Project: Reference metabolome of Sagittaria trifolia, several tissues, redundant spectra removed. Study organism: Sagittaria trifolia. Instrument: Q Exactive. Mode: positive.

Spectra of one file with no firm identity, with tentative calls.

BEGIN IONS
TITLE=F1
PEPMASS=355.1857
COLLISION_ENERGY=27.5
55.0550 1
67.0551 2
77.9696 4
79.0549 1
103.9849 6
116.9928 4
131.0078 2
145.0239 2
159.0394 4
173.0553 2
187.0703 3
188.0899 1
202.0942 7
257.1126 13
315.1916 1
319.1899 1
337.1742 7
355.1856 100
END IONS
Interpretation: No confident match or formula.

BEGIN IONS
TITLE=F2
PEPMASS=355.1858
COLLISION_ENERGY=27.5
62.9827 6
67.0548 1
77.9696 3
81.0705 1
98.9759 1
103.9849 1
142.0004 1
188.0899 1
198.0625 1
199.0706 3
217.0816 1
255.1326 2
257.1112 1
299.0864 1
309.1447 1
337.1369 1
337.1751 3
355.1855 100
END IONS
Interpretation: Mass differences fit H2O to 337.1751. Low-mass fragments fit 81.0705 C6H9+, 67.0548 C5H7+.

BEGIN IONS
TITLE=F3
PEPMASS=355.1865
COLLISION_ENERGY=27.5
69.0343 17 C4H5O+
79.0551 10 C6H7+
83.0610 24 C4H7N2+
84.0451 14 C4H6NO+
93.0704 15 C7H9+
101.0714 13 C4H9N2O+
105.0702 14 C8H9+
117.0702 14 C9H9+
121.0651 19 C8H9O+
129.0659 100 C5H9N2O2+
130.0500 13 C5H8NO3+
145.1012 29 C11H13+
147.0762 16 C5H11N2O3+
149.0597 14 C9H9O2+
163.1118 24 C11H15O+
173.0962 15 C12H13O+
191.1066 96 C12H15O2+
209.1171 34 C12H17O3+
END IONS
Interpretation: Tentative composition C17H27N2O6+. Class: Carboxylic acids and derivatives.

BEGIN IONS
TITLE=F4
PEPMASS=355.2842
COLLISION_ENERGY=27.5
55.0551 38 C4H7+
57.0708 62 C4H9+
67.0550 80 C5H7+
69.0707 39 C5H9+
81.0705 96 C6H9+
83.0862 32 C6H11+
91.0548 26 C7H7+
93.0705 45 C7H9+
95.0860 83 C7H11+
109.1015 50 C8H13+
121.0650 56 C8H9O+
121.1014 26 C9H13+
123.1171 26 C9H15+
165.0911 28 C10H13O2+
227.1276 100 C12H19O4+
245.2263 55 C18H29+
263.2368 53 C18H31O+
337.2734 36 C21H37O3+
END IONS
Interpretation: Likely formula C21H38O4 ([M+H]+, ion C21H39O4+).

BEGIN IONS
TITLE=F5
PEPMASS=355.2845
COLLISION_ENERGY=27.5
55.0551 34 C4H7+
57.0708 20 C4H9+
67.0551 76 C5H7+
69.0707 44 C5H9+
79.0549 20 C6H7+
81.0706 100 C6H9+
83.0862 32 C6H11+
93.0704 27 C7H9+
95.0861 87 C7H11+
97.1017 24 C7H13+
107.0860 23 C8H11+
109.1015 38 C8H13+
121.1015 30 C9H13+
123.1172 25 C9H15+
133.1014 18 C10H13+
245.2267 50 C18H29+
263.2372 50 C18H31O+
337.2736 27 C21H37O3+
END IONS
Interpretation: Likely formula C21H38O4 ([M+H]+, ion C21H39O4+).

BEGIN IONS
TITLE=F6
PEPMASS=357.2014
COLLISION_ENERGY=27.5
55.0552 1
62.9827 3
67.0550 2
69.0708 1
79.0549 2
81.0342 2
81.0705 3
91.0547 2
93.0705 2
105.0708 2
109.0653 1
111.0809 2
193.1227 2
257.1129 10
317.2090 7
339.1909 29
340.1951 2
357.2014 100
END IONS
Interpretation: Ranked ion formulas (unconfirmed): C17H29N2O6+ (score 0.67, explains 54%). If right, neutral C17H28N2O6, [M+H]+. Assuming C17H29N2O6+: fragments: 339.1909 C17H27N2O5+, 257.1129 C11H17N2O5+, 193.1227 C12H17O2+, 111.0809 C7H11O+, 109.0653 C7H9O+, 105.0708 C8H9+, 93.0705 C7H9+, 91.0547 C7H7+, 81.0705 C6H9+, 81.0342 C5H5O+, 79.0549 C6H7+, 69.0708 C5H9+, 67.0550 C5H7+, 55.0552 C4H7+. Mass differences fit H2O to 339.1909.

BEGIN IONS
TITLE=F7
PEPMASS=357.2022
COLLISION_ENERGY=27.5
62.9827 1
67.0551 1 C5H7+
69.0705 1 C5H9+
80.9485 2
81.0708 1 C6H9+
86.0969 1 C5H12N+
93.0705 1 C7H9+
98.9758 2
105.0704 1 C8H9+
107.0864 1 C8H11+
109.1018 1 C8H13+
111.0805 1 C7H11O+
189.0525 2
257.1130 2 C11H17N2O5+
317.2086 1
334.9017 1
339.1915 7 C17H27N2O5+
357.2019 100 precursor
END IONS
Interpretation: Tentative composition C17H29N2O6+.

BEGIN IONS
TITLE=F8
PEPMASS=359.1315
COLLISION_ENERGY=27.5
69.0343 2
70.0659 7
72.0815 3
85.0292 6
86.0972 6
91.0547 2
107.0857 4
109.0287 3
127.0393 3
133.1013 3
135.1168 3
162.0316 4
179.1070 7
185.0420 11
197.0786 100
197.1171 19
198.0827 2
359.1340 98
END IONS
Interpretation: Ranked ion formulas (unconfirmed): C14H24NaO9+ (score 0.46, explains 72%). Mass differences fit C6H10O5 to 197.0786.

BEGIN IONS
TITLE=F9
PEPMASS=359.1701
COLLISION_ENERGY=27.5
69.0344 6 C4H5O+
81.0341 3
85.0291 25 C4H5O2+
86.0971 6
91.0546 5 C7H7+
93.0705 9 C7H9+
97.0288 7 C5H5O2+
105.0704 8 C8H9+
107.0860 21 C8H11+
127.0389 6 C6H7O3+
133.1013 22 C10H13+
135.1170 24 C10H15+
161.0961 12 C11H13O+
179.1067 39 C11H15O2+
197.1173 100 C11H17O3+
198.1212 5
200.1390 3
359.1669 13 precursor
END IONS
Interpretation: Tentatively CC1(C)CC(OC2OC(CO)C(O)C(O)C2O)CC2(C)OC(=O)C=C12 or a related isomer (C17H26O8, [M+H]+). Class: Organooxygen compounds.
Ranked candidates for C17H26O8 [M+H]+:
- 0.60 CC1(C)CC(OC2OC(CO)C(O)C(O)C2O)CC2(C)OC(=O)C=C12
- 0.40 other

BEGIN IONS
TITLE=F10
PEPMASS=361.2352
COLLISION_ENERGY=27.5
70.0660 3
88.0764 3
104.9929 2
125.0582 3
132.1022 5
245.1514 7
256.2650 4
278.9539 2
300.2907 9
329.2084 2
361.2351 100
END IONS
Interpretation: Mass differences fit CH4O to 329.2084. Low-mass fragments fit 132.1022 C6H14NO2+.

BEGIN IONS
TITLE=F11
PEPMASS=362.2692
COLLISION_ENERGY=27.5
56.0504 16 C3H6N+
70.0660 14 C4H8N+
74.0608 77 C3H8NO+
81.0704 7 C6H9+
88.0763 65 C4H10NO+
93.0705 7 C7H9+
95.0861 7 C7H11+
100.0762 13 C5H10NO+
105.0702 6 C8H9+
114.0917 14 C6H12NO+
119.0859 7 C9H11+
131.0857 6 C10H11+
145.1021 5 C11H13+
173.1327 5 C13H17+
255.2111 9 C19H27+
316.2635 100 C21H34NO+
317.2672 9
362.2691 72 precursor
END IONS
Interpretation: Likely formula C22H35NO3 ([M+H]+, ion C22H36NO3+).

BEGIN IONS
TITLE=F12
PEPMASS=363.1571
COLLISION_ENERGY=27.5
67.0551 48 C5H7+
69.0707 53 C5H9+
79.0547 50 C6H7+
81.0703 64 C6H9+
91.0549 100 C7H7+
93.0705 80 C7H9+
104.9929 83
105.0704 63 C8H9+
107.0859 83 C8H11+
159.0801 40 C11H11O+
273.0941 46
281.8726 42
END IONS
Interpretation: Tentative composition C21H24NaO4+.

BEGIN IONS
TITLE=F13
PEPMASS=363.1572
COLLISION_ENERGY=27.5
55.0552 20 C4H7+
56.9657 21
57.0345 38 C3H5O+
67.0551 40 C5H7+
79.0551 32 C6H7+
81.0706 30 C6H9+
91.0550 28 C7H7+
93.0706 32 C7H9+
95.0862 20 C7H11+
105.0704 20 C8H9+
107.0497 30 C7H7O+
109.0654 26 C7H9O+
119.0858 21 C9H11+
135.0804 22 C9H11O+
149.0600 22 C9H9O2+
159.0808 27 C11H11O+
233.1539 100 C15H21O2+
289.1802 48 C18H25O3+
END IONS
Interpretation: Likely formula C18H28O5 ([M+K]+, ion C18H28KO5+).

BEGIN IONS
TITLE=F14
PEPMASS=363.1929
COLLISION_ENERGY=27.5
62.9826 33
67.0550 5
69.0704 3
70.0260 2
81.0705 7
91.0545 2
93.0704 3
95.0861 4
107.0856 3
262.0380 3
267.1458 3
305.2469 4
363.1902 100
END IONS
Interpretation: Low-mass fragments fit 107.0856 C8H11+, 95.0861 C7H11+, 93.0704 C7H9+, 91.0545 C7H7+, 81.0705 C6H9+, 69.0704 C5H9+.

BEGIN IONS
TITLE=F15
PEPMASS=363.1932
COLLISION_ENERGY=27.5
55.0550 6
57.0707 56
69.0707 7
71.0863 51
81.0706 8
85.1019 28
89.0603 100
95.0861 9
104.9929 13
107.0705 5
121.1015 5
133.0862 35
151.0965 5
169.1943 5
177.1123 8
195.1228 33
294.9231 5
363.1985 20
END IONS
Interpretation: Low-mass fragments fit 133.0862 C6H13O3+, 121.1015 C9H13+, 107.0705 C4H11O3+, 95.0861 C7H11+, 89.0603 C4H9O2+. Commonly read as 133.0862 (polyethylene glycol unit), 89.0603 (polyethylene glycol unit), though other structures fit.

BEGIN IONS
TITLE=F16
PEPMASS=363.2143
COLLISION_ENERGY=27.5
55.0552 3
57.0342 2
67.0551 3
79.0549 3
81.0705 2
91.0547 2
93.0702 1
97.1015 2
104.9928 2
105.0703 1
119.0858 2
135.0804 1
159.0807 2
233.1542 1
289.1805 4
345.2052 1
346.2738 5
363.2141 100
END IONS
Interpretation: Mass differences fit H2O to 345.2052. Low-mass fragments fit 135.0804 C9H11O+, 119.0858 C9H11+, 105.0703 C8H9+, 97.1015 C7H13+, 93.0702 C7H9+, 91.0547 C7H7+, 81.0705 C6H9+. Commonly read as 91.0547 (benzyl or tropylium), though other structures fit.

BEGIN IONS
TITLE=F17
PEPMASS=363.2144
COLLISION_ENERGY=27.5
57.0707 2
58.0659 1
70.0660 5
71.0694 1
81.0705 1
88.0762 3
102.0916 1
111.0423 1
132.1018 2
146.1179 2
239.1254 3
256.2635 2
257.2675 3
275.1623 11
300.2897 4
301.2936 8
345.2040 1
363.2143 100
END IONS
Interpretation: Low-mass fragments fit 146.1179 C7H16NO2+, 132.1018 C6H14NO2+, 102.0916 C5H12NO+, 88.0762 C4H10NO+.

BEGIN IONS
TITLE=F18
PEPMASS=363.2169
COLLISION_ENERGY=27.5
55.0551 14 C4H7+
57.0344 31 C3H5O+
67.0551 16 C5H7+
79.0550 19 C6H7+
81.0706 16 C6H9+
91.0548 17 C7H7+
93.0704 12 C7H9+
105.0704 14 C8H9+
107.0860 13 C8H11+
119.0860 12 C9H11+
135.0807 14 C9H11O+
159.0809 14 C11H11O+
189.1273 15 C13H17O+
233.1539 19 C15H21O2+
261.1850 12 C17H25O2+
271.1695 16 C18H23O2+
289.1800 100 C18H25O3+
363.2157 34 precursor
END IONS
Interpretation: Tentative composition C21H31O5+.

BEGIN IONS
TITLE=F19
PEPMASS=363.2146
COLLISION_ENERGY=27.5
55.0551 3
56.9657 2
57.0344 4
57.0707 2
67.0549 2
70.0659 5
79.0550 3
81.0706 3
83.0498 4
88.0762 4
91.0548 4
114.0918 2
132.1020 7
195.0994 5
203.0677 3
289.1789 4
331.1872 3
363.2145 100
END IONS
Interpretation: Low-mass fragments fit 132.1020 C6H14NO2+, 114.0918 C6H12NO+, 91.0548 C7H7+, 88.0762 C4H10NO+. Commonly read as 91.0548 (benzyl or tropylium), though other structures fit.

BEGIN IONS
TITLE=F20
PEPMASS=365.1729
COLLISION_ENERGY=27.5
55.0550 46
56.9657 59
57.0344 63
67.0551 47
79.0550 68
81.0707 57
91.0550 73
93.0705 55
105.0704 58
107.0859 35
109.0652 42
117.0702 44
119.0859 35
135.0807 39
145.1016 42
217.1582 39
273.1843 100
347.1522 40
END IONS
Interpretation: Low-mass fragments fit 145.1016 C11H13+, 135.0807 C9H11O+, 119.0859 C9H11+, 117.0702 C9H9+, 109.0652 C7H9O+, 107.0859 C8H11+, 105.0704 C8H9+, 93.0705 C7H9+.

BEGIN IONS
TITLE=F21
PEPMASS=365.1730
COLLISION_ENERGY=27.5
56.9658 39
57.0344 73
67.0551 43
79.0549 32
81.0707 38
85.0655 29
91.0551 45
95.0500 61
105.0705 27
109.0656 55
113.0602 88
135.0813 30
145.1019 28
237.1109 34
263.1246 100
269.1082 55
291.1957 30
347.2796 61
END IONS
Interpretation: Low-mass fragments fit 145.1019 C11H13+, 113.0602 C6H9O2+, 105.0705 C8H9+.

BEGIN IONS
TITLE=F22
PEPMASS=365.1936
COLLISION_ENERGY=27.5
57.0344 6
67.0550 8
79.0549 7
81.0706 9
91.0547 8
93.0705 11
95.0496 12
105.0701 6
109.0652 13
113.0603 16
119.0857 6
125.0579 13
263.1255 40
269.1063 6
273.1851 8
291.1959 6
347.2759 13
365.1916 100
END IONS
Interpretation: Ranked ion formulas (unconfirmed): C18H30NaO6+ (score 0.31, explains 69%). Low-mass fragments fit 119.0857 C9H11+, 113.0603 C6H9O2+, 109.0652 C7H9O+, 105.0701 C8H9+, 95.0496 C6H7O+, 93.0705 C7H9+, 91.0547 C7H7+, 79.0549 C6H7+. Commonly read as 91.0547 (benzyl or tropylium), though other structures fit.

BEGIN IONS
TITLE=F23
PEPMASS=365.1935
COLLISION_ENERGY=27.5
79.0550 3 C6H7+
81.0706 5 C6H9+
91.0549 3 C7H7+
93.0704 5 C7H9+
95.0861 6 C7H11+
105.0705 5 C8H9+
107.0858 5 C8H11+
109.1015 3 C8H13+
119.0855 8 C9H11+
120.0891 3
121.1015 5 C9H13+
133.1013 4 C10H13+
137.0578 4 C6H10NaO2+
190.1674 3
251.1253 18 C12H20NaO4+
347.1835 4 C18H28NaO5+
348.1879 5
365.1940 100 precursor
END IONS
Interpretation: Tentative composition C18H30NaO6+.

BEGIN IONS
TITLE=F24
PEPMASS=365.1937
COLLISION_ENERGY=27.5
56.9656 2
67.0551 1 C5H7+
79.0552 1 C6H7+
81.0705 1 C6H9+
91.0551 1 C7H7+
95.0865 1 C7H11+
104.9929 1
109.0655 1 C7H9O+
119.0860 1 C9H11+
237.1100 7 C11H18NaO4+
255.0908 1
273.1007 1
273.1863 1 C18H25O2+
277.0016 1
299.8118 1
347.1509 1
365.1942 100 precursor
END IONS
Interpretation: Tentative composition C18H30NaO6+.

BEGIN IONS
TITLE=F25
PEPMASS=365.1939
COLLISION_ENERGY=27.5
79.0548 1 C6H7+
251.1251 1 C12H20NaO4+
279.1210 1 C13H20NaO5+
347.1824 1 C18H28NaO5+
365.1937 100 precursor
END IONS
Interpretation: Likely formula C18H30O6 ([M+Na]+, ion C18H30NaO6+).
